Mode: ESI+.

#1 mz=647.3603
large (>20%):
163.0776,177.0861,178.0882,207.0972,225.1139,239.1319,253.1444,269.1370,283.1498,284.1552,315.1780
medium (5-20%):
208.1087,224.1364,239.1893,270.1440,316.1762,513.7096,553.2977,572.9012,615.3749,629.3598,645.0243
[M+H]+ of C24H46N12O9; best candidate, uncertain: COCN(COC)c1nc(NCOCNc2nc(N(COC)COC)nc(N(COC)COC)n2)nc(N(COC)COC)n1. This scan alone may not settle the call. Elutes at 270 s.
Chance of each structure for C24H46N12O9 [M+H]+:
- 0.52 COCN(COC)c1nc(NCOCNc2nc(N(COC)COC)nc(N(COC)COC)n2)nc(N(COC)COC)n1
- 0.48 none of these
Peak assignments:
- m/z 177.0861 C6H13N2O4+
- m/z 207.0972 C7H15N2O5+
- m/z 208.1087 C10H14N3O2+
- m/z 225.1139 C13H13N4+
- m/z 270.1440 C12H20N3O4+
- m/z 553.2977 C21H37N12O6+ (loss of C3H10O3)

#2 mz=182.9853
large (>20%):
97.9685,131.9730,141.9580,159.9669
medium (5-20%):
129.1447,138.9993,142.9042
Reads as inorganic or metal-containing ion. Elutes at 268 s.

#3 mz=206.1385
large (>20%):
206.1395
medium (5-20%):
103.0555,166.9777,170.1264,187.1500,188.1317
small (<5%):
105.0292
Tentative composition C9H20NO4+. This scan alone may not settle the call. Elutes at 270 s.

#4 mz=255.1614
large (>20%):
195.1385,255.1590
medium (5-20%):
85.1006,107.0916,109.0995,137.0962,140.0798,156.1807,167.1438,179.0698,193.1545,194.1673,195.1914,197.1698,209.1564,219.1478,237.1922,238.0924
Ion C14H23O4+, likely [M+H]+ of C14H22O4; structure open. This scan alone may not settle the call. Elutes at 266 s.
Peak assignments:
- m/z 85.1006 C6H13+ (loss of C8H10O4)
- m/z 137.0962 C9H13O+ (loss of C5H10O3)
- m/z 167.1438 C11H19O+ (loss of C3H4O3)
- m/z 195.1385 C12H19O2+ (loss of C2H4O2)
- m/z 255.1590 C14H23O4+ (precursor)

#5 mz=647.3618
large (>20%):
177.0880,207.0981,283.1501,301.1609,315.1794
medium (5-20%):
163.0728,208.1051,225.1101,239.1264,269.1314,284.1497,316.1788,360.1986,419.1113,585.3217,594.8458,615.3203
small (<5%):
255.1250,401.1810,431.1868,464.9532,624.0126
[M+H]+ of C24H46N12O9; best candidate, uncertain: COCN(COC)c1nc(NCOCNc2nc(N(COC)COC)nc(N(COC)COC)n2)nc(N(COC)COC)n1. Elutes at 269 s.
Chance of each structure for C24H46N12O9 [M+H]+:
- 0.55 COCN(COC)c1nc(NCOCNc2nc(N(COC)COC)nc(N(COC)COC)n2)nc(N(COC)COC)n1
- 0.45 none of these
Peak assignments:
- m/z 163.0728 C6H7N6+
- m/z 225.1101 C8H13N6O2+
- m/z 255.1250 C14H15N4O+
- m/z 585.3217 C22H41N12O7+ (loss of C2H6O2)

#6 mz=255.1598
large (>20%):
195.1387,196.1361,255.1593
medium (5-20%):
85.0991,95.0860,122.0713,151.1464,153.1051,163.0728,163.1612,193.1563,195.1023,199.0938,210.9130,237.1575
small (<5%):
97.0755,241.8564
Tentative composition C14H23O4+. This scan alone may not settle the call. Elutes at 268 s.

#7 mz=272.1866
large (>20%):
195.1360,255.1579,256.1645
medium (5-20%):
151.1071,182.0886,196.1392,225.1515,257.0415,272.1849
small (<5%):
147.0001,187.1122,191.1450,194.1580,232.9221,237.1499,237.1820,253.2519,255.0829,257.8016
Tentative composition C14H26NO4+. This scan alone may not settle the call. Elutes at 266 s.
Peak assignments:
- m/z 255.1579 C14H23O4+ (loss of NH3)
- m/z 272.1849 C14H26NO4+ (precursor)

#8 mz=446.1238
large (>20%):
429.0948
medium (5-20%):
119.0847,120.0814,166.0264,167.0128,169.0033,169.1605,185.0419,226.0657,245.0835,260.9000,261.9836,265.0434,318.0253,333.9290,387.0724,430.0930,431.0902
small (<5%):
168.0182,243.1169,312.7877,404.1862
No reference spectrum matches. Tentative formulas, best first: C17H24N3O9S+ 0.53. Under C17H24N3O9S+: fragments: 430.0930 C16H20N3O9S+, 429.0948 C17H21N2O9S+, 387.0724 C16H19O9S+, 318.0253 C11H12NO8S+, 265.0434 C15H9N2OS+, 245.0835 C11H17O4S+, 185.0419 C12H9S+, 120.0814 C8H10N+, 119.0847 C9H11+. Mass differences fit NH3 to 429.0948. Elutes at 261 s.

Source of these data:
Organism or sample type: Homo sapiens
Instrument: maXis
Dentition stage: Primary
Method: C18 reverse phase, ESI positive, maXis
Extract: methanol-water (4:1)
Material: saliva
Clinical group: healthy, caries free
Data set: Children Saliva
Accession: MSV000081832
